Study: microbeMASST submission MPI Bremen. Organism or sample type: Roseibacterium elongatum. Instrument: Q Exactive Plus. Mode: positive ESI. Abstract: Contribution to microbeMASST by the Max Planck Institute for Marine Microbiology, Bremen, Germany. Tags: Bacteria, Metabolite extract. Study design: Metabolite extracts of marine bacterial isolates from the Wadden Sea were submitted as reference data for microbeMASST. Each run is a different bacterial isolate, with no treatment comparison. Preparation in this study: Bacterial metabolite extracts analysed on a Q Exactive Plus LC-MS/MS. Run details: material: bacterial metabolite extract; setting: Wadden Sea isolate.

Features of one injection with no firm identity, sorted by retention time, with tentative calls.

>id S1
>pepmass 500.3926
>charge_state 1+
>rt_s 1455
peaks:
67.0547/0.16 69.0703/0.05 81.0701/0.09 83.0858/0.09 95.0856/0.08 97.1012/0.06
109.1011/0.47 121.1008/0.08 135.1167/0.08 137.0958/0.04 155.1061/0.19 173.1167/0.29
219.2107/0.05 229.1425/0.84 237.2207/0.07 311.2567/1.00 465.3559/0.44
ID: Likely formula C28H50O6 ([M+NH4]+, ion C28H54NO6+). Class: Glycerolipids.

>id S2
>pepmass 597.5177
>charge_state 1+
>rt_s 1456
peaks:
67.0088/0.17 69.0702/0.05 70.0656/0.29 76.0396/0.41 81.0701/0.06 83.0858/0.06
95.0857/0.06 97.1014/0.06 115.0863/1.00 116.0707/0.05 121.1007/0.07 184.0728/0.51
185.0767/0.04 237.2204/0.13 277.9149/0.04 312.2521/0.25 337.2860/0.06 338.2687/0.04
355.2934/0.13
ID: Fragments with one fitting formula: 121.1007 C9H13+, 115.0863 C5H11N2O+, 97.1014 C7H13+, 95.0857 C7H11+, 83.0858 C6H11+, 81.0701 C6H9+, 76.0396 C2H6NO2+, 70.0656 C4H8N+. Commonly read as 70.0656 (proline immonium), though other structures fit.

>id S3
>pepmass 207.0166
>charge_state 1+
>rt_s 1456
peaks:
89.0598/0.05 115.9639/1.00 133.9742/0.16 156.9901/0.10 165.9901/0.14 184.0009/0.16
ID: Likely inorganic or metal-containing ion.

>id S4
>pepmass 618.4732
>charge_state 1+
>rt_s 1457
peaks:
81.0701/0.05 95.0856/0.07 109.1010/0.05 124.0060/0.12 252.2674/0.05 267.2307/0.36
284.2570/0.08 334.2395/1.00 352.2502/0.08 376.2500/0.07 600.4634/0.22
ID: Likely formula C34H67NO6S ([M+H]+, ion C34H68NO6S+). Class: Fatty Acyls.
Ranked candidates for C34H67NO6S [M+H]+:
0.10 CC(C)CCCCCCCCCCCC(=O)CC(=O)NC(CS(=O)(=O)O)C(O)CCCCCCCCCCCC(C)C (in silico)
0.90 other

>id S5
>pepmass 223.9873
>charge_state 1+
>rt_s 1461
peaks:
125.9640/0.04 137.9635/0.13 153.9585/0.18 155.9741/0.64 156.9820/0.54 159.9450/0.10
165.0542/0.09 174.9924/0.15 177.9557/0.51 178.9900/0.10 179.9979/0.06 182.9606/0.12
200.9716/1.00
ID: Likely inorganic or metal-containing ion.

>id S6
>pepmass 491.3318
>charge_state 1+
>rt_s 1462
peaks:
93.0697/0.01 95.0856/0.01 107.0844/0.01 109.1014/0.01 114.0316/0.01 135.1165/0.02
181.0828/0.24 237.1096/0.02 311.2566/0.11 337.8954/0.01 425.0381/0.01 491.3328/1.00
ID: Tentative composition C27H48NaO6+.

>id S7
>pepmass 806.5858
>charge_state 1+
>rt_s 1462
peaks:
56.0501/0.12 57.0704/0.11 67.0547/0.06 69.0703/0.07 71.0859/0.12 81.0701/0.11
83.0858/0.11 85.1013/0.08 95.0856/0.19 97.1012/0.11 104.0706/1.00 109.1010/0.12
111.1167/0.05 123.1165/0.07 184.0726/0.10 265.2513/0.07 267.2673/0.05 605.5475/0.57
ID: A weak lead: PS 37:0, C43H84NO10P, [M+H]+.

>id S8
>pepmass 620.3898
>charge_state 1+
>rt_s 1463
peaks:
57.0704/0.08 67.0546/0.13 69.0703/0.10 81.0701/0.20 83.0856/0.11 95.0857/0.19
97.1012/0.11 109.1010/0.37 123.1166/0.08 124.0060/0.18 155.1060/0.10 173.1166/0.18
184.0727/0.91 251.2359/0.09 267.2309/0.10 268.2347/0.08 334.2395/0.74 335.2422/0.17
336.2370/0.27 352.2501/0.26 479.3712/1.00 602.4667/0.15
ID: Tentative composition C31H59NO9P+.
